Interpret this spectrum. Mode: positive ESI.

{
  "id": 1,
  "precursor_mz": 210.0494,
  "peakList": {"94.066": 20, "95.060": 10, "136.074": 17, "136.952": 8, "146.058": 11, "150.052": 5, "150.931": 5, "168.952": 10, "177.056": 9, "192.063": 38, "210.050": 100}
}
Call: Small ions: 95.060 C5H7N2+. Elutes at 41 s.

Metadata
Source: Homo sapiens
MS platform: maXis
Study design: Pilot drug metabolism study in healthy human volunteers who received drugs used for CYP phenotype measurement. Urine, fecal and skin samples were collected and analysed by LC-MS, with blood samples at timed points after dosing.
Title: DrugMetabolism
MassIVE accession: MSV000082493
